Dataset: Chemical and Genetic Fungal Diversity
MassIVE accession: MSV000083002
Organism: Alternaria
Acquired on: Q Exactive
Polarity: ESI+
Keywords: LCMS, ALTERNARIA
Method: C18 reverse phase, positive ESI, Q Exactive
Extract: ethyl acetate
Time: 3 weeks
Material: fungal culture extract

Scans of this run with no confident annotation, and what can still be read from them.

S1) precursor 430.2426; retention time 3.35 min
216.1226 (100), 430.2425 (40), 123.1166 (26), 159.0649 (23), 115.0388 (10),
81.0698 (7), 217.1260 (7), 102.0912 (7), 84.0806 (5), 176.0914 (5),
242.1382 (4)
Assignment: Likely COC(=O)CCC(=O)OCCN1C(C)(C)CC(OC(=O)CCC(=O)OC)CC1(C)C (C21H35NO8, [M+H]+). Likely class: Carboxylic acids and derivatives. Estimated probability 0.78.
Fragment ions: 81.0698 C6H9+ | 84.0806 C5H10N+ tetrahydropyridinium (piperidine type) | 102.0912 C5H12NO+ | 115.0388 C5H7O3+ | 123.1166 C9H15+ | 159.0649 C7H11O4+ | 176.0914 C7H14NO4+ | 216.1226 C10H18NO4+ | 242.1382 C12H20NO4+ | 430.2425 C21H36NO8+ precursor
Chance of each structure for C21H35NO8 [M+H]+: COC(=O)CCC(=O)OCCN1C(C)(C)CC(OC(=O)CCC(=O)OC)CC1(C)C 0.78 | not listed 0.22

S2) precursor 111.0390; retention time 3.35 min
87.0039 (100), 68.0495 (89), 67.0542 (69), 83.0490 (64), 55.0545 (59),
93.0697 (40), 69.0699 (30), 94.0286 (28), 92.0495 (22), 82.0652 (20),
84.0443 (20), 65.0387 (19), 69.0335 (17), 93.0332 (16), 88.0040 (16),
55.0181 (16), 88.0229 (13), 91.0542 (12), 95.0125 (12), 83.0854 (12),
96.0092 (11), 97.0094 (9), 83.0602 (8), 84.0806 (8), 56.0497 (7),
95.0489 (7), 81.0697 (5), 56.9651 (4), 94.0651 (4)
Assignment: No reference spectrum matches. No formula scored well.

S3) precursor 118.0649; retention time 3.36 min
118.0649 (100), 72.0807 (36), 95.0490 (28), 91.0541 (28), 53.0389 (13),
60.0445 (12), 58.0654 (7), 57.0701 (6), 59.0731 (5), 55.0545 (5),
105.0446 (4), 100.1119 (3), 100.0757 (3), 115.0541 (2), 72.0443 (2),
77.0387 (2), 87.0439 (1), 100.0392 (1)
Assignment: Ion formula probably C8H8N+.
